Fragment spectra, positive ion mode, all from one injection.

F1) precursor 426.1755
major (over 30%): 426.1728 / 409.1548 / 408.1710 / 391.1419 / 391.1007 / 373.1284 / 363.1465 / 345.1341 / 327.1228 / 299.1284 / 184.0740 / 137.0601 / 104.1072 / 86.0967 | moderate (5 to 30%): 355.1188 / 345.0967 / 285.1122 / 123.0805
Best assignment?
Fragments with one fitting formula: 137.0601 C8H9O2+, 123.0805 C8H11O+, 104.1072 C5H14NO+, 86.0967 C5H12N+. Observed at 4.0 min.

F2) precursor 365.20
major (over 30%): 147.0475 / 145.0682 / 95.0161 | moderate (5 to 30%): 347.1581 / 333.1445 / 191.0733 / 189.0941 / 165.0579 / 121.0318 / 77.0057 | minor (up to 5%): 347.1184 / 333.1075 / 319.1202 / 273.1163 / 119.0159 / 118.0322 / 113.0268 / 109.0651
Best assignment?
Unknown. Observed at 4.1 min.

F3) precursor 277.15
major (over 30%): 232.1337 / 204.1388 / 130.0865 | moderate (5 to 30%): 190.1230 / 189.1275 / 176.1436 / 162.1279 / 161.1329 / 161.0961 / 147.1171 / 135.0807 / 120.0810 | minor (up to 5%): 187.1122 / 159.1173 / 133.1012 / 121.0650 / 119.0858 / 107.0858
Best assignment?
Fragments with one fitting formula: 162.1279 C11H16N+, 130.0865 C6H12NO2+, 120.0810 C8H10N+. Observed at 4.3 min.

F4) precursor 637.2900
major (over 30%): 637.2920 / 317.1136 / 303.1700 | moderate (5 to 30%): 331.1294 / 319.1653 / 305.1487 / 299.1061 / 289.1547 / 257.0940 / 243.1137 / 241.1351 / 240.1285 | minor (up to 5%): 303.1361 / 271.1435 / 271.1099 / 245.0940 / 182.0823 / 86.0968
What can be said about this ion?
Fragments with one fitting formula: 86.0968 C5H12N+. Observed at 5.0 min.

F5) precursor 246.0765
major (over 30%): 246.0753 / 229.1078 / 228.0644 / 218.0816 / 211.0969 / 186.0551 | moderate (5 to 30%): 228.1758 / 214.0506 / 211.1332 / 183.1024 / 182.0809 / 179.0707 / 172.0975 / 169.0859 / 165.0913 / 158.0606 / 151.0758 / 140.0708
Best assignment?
Fragments with one fitting formula: 172.0975 C8H14NO3+, 151.0758 C9H11O2+, 140.0708 C7H10NO2+. Observed at 4.0 min.

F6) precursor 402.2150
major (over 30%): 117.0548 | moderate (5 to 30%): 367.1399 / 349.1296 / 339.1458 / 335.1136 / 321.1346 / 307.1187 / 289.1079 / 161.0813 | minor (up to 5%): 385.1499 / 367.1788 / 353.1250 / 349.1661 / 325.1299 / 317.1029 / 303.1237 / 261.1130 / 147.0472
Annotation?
Fragments with one fitting formula: 161.0813 C7H13O4+, 117.0548 C5H9O3+. Observed at 4.7 min.

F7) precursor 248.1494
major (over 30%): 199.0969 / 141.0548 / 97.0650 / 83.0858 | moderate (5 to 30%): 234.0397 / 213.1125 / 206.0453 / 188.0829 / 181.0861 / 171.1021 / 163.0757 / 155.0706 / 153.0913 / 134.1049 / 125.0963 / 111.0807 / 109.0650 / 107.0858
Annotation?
Fragments with one fitting formula: 171.1021 C9H15O3+, 125.0963 C8H13O+, 111.0807 C7H11O+, 97.0650 C6H9O+, 83.0858 C6H11+. Observed at 4.7 min.

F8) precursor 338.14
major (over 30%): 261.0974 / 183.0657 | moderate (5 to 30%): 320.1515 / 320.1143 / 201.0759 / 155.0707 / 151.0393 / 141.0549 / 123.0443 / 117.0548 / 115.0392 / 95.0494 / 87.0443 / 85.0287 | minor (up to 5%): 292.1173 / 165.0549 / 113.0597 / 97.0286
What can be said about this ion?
Fragments with one fitting formula: 155.0707 C8H11O3+, 141.0549 C7H9O3+, 123.0443 C7H7O2+, 117.0548 C5H9O3+, 115.0392 C5H7O3+, 95.0494 C6H7O+, 87.0443 C4H7O2+, 85.0287 C4H5O2+. Observed at 3.9 min.

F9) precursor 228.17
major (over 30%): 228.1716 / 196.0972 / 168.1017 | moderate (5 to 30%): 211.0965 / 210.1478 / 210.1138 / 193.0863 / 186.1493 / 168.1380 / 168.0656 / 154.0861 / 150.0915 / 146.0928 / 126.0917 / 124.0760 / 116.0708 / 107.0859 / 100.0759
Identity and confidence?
Fragments with one fitting formula: 154.0861 C8H12NO2+, 146.0928 C5H12N3O2+, 126.0917 C7H12NO+, 124.0760 C7H10NO+, 116.0708 C5H10NO2+, 107.0859 C8H11+, 100.0759 C5H10NO+. Observed at 4.0 min.

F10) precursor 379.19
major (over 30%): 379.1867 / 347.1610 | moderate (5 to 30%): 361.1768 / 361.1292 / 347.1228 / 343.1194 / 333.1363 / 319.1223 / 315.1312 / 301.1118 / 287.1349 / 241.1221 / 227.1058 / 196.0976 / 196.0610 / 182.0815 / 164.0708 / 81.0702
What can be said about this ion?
Fragments with one fitting formula: 81.0702 C6H9+. Observed at 4.5 min.

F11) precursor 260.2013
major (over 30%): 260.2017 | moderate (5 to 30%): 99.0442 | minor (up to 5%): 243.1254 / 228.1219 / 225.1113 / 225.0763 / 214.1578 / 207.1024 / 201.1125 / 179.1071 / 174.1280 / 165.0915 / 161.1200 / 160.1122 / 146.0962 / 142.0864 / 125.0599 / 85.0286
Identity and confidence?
Fragments with one fitting formula: 174.1280 C12H16N+, 160.1122 C11H14N+. Observed at 4.3 min.

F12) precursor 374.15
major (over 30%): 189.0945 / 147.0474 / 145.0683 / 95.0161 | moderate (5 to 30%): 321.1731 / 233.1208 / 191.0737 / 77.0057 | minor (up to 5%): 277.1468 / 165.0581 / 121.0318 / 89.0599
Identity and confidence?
Reads as calcium adduct ion (CaC15H28NO7+). A better scan would help confirm this. Observed at 3.9 min.

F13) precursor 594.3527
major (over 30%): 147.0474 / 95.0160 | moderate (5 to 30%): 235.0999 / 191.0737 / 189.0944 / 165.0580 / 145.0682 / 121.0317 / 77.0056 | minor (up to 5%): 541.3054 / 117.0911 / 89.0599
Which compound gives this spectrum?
Best ion formula, uncertain: C25H54NO14+. The selected precursor is its M+2 isotope peak. Observed at 4.8 min.

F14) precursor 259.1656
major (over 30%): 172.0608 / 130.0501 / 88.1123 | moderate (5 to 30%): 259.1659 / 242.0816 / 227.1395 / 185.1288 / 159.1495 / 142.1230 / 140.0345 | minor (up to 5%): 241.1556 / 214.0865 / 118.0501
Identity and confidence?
Fragments with one fitting formula: 172.0608 C7H10NO4+, 159.1495 C8H19N2O+, 142.1230 C8H16NO+, 130.0501 C5H8NO3+, 88.1123 C5H14N+. Observed at 5.0 min.

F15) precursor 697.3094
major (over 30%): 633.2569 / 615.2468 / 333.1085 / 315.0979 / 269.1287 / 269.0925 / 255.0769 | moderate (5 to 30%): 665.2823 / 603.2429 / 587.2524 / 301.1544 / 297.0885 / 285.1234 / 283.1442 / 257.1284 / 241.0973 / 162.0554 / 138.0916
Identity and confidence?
Fragments with one fitting formula: 138.0916 C8H12NO+. Observed at 4.9 min.

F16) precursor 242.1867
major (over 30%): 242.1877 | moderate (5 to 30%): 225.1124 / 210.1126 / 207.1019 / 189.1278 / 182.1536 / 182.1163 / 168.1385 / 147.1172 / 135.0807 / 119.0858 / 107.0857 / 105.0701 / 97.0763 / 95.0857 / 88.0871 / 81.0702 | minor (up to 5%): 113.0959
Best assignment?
Fragments with one fitting formula: 168.1385 C10H18NO+, 147.1172 C11H15+, 119.0858 C9H11+, 113.0959 C7H13O+, 107.0857 C8H11+, 105.0701 C8H9+, 97.0763 C5H9N2+, 95.0857 C7H11+, 88.0871 C3H10N3+, 81.0702 C6H9+. Observed at 4.6 min.

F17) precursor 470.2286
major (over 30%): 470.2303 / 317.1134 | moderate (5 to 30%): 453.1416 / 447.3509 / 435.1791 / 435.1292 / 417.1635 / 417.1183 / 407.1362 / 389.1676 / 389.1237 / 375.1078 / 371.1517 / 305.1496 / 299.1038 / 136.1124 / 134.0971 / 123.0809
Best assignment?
Fragments with one fitting formula: 136.1124 C9H14N+, 134.0971 C9H12N+, 123.0809 C8H11O+. Observed at 4.1 min.

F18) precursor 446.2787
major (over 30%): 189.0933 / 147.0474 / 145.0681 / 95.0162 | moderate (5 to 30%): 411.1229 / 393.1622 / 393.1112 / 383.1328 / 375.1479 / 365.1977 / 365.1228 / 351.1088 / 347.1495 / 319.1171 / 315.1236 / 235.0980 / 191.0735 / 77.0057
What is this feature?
Not annotated. Observed at 4.2 min.

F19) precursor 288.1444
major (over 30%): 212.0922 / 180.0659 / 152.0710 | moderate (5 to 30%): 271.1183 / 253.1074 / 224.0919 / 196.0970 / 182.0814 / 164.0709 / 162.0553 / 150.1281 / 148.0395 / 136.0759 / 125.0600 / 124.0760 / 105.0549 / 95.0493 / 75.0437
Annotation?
Fragments with one fitting formula: 152.0710 C8H10NO2+, 150.1281 C10H16N+, 136.0759 C8H10NO+, 125.0600 C7H9O2+, 124.0760 C7H10NO+, 105.0549 C4H9O3+, 95.0493 C6H7O+, 75.0437 C3H7O2+. Observed at 4.3 min.

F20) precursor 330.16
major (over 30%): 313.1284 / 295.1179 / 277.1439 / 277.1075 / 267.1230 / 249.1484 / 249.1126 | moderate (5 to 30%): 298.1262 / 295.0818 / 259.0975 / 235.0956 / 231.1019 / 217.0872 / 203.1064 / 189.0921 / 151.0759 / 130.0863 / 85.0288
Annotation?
Fragments with one fitting formula: 151.0759 C9H11O2+, 130.0863 C6H12NO2+, 85.0288 C4H5O2+. Observed at 4.0 min.

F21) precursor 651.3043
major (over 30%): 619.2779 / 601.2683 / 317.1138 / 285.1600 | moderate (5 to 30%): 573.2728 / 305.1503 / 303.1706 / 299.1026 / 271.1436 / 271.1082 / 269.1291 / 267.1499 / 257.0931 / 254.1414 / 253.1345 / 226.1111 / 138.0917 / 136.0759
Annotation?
Fragments with one fitting formula: 138.0917 C8H12NO+, 136.0759 C8H10NO+. Observed at 5.0 min.

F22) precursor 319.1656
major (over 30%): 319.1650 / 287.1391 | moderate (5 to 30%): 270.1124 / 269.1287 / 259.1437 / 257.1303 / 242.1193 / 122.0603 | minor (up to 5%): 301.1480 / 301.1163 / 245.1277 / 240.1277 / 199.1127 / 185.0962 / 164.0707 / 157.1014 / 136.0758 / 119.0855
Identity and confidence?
Fragments with one fitting formula: 122.0603 C7H8NO+. Observed at 4.8 min.

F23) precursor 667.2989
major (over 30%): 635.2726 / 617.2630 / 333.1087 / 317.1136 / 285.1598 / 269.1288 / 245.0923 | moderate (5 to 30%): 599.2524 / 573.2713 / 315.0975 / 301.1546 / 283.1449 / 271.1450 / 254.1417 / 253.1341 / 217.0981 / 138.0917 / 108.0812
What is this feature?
Fragments with one fitting formula: 138.0917 C8H12NO+, 108.0812 C7H10N+. Observed at 4.8 min.

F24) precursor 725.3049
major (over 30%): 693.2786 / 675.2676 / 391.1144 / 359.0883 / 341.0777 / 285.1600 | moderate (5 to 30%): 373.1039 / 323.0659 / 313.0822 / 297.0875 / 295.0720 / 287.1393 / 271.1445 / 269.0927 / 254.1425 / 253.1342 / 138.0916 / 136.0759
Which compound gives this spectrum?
Fragments with one fitting formula: 138.0916 C8H12NO+, 136.0759 C8H10NO+. Observed at 5.1 min.

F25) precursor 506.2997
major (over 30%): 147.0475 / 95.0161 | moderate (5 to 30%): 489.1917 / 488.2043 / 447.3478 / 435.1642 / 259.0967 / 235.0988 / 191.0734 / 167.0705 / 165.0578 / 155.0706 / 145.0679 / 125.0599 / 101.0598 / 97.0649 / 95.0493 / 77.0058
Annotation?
Fragments with one fitting formula: 155.0706 C8H11O3+, 125.0599 C7H9O2+, 101.0598 C5H9O2+, 97.0649 C6H9O+, 95.0493 C6H7O+. Observed at 4.7 min.

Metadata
Source given for the study: environmental samples
Mass spectrometer: Q Exactive
Extract: solid-phase extraction (PPL)
Setting: coral reef, Moorea
Material: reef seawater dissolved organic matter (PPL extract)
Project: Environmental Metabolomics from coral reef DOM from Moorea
